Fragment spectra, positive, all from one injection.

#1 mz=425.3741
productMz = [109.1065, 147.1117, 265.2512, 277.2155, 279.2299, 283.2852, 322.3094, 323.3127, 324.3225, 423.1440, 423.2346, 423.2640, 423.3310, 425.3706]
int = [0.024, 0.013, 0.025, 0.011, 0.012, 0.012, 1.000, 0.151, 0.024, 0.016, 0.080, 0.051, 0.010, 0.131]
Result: Tentatively CCCCCCCCC=CCCCCCCCC(=O)NCCC[N+](C)(C)CC(=O)[O-] or a related isomer (C25H48N2O3, [M+H]+). Retention 4.5 min.
Fragment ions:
- 322.3094 C21H40NO+
- 425.3706 precursor
Ranked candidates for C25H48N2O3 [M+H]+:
- CCCCCCCCC=CCCCCCCCC(=O)NCCC[N+](C)(C)CC(=O)[O-] (0.68)
- not listed (0.32)

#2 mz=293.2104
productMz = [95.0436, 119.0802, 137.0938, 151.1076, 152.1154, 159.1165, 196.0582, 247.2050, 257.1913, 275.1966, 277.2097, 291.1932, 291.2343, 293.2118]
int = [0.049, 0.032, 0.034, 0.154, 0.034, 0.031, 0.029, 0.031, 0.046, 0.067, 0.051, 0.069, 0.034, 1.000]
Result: Best ion formula, uncertain: C18H29O3+. Retention 4.3 min.

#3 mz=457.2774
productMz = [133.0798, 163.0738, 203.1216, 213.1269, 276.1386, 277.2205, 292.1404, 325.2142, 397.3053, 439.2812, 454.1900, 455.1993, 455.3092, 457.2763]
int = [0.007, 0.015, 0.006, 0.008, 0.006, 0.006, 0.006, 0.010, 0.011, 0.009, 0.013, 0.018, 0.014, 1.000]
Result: Best ion formula, uncertain: C22H42NaO8+. Another ion of the same compound would help confirm this. Retention 4.5 min.

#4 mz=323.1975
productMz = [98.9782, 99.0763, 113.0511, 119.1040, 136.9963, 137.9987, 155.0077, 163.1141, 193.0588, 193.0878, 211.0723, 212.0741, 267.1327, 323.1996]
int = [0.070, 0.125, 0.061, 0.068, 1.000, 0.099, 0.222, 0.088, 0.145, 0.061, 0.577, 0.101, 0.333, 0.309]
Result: Best ion formula, uncertain: C15H32O5P+. This scan alone may not settle the call. Some main peaks are unassigned, so the spectrum may be mixed. Retention 4.4 min.

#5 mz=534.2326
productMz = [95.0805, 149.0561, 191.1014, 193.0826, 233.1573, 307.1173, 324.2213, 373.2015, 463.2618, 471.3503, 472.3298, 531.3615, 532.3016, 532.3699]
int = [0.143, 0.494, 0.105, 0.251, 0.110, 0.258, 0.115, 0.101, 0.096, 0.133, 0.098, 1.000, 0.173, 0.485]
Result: The ion is C27H36NO10+. This scan alone may not settle the call. Retention 4.4 min.

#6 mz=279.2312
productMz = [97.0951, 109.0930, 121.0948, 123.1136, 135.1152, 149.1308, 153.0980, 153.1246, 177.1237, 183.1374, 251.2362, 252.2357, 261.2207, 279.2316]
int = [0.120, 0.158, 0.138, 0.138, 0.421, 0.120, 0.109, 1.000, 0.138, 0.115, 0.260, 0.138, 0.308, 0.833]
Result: Best ion formula, uncertain: C18H31O2+. Some main peaks are unassigned, so the spectrum may be mixed. Retention 4.7 min.

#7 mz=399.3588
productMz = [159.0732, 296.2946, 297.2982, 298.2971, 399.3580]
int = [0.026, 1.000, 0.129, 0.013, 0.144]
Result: [M+H]+ of C23H46N2O3; probably pendecamaine, CCCCCCCCCCCCCCCC(=O)NCCC[N+](C)(C)CC(=O)[O-] or a near isomer. Likely class: Carboxylic acids and derivatives. Retention 4.4 min.
Fragment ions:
- 296.2946 C19H38NO+
- 399.3580 precursor
Ranked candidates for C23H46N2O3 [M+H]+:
- pendecamaine, CCCCCCCCCCCCCCCC(=O)NCCC[N+](C)(C)CC(=O)[O-] (0.80)
- not listed (0.20)

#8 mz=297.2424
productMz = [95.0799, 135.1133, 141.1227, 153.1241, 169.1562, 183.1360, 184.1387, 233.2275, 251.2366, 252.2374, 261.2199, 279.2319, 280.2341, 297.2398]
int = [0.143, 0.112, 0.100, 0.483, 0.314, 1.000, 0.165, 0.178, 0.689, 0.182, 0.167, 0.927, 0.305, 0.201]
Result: Likely formula C18H32O3 ([M+H]+, ion C18H33O3+). Retention 4.7 min.
Fragment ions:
- 169.1562 C11H21O+
- 183.1360 C11H19O2+
- 233.2275 C17H29+ (loss of CH2O2 + H2O)
- 251.2366 C17H31O+ (loss of CH2O2)
- 261.2199 C18H29O+ (loss of 2 H2O)
- 279.2319 C18H31O2+ (loss of H2O)
- 297.2398 precursor

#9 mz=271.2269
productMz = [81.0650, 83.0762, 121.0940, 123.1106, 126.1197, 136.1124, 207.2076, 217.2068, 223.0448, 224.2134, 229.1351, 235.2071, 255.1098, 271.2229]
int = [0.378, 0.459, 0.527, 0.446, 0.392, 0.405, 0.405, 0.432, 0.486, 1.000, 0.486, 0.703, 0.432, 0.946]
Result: Best ion formula, uncertain: C16H31O3+. Retention 4.4 min.

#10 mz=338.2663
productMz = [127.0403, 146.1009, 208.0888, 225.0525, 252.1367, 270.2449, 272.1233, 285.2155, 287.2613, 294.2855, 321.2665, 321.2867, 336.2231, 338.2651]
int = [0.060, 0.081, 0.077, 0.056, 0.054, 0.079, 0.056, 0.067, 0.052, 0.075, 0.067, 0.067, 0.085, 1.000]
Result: Best ion formula, uncertain: C18H37NNaO3+. Another ion of the same compound would help confirm this. Retention 4.3 min.

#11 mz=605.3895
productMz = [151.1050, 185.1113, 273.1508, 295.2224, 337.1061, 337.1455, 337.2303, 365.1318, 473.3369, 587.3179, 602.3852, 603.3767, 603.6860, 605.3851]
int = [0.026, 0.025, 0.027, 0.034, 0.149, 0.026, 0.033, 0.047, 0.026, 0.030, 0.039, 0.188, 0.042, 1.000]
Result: Best ion formula, uncertain: C29H58NaO11+. Another ion of the same compound would help confirm this. Retention 4.4 min.

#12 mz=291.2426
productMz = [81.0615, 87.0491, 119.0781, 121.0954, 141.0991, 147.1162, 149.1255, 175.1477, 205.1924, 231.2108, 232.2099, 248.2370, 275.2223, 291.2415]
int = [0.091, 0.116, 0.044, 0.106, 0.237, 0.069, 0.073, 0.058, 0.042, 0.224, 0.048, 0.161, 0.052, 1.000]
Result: The ion is C18H31N2O+. This scan alone may not settle the call. Retention 4.3 min.

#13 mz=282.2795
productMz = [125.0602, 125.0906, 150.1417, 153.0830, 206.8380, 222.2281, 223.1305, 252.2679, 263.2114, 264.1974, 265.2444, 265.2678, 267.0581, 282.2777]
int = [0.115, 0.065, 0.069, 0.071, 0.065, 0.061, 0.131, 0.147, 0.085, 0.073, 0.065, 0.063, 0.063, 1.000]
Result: Best ion formula, uncertain: C18H36NO+. Retention 4.3 min.

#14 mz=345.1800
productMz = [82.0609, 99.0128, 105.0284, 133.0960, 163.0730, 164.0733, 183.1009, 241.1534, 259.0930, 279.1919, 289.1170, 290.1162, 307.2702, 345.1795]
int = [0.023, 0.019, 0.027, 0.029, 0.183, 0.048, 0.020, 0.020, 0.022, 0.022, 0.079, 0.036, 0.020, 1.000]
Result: Likely formula C19H24N2O4 ([M+H]+, ion C19H25N2O4+). This scan alone may not settle the call. Retention 4.4 min.
Fragment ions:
- 105.0284 C2H5N2O3+
- 133.0960 C5H13N2O2+
- 163.0730 C10H11O2+
- 183.1009 C10H15O3+
- 241.1534 C12H21N2O3+
- 259.0930 C15H15O4+ (loss of C4H10N2)
- 289.1170 C15H17N2O4+ (loss of C4H8)
- 345.1795 precursor

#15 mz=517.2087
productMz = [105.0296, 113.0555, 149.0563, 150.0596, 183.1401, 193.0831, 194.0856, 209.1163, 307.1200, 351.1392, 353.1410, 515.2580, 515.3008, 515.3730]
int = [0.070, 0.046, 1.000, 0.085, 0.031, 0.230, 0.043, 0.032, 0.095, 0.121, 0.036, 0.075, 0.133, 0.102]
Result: Best ion formula, uncertain: C27H33O10+. Some main peaks are unassigned, so the spectrum may be mixed. Retention 4.4 min.

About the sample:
Source: Homo sapiens
Mass spectrometer: maXis
Study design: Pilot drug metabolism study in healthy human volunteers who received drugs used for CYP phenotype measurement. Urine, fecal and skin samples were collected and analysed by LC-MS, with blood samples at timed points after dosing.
Material: skin
Clinical group: healthy
Study: DrugMetabolism
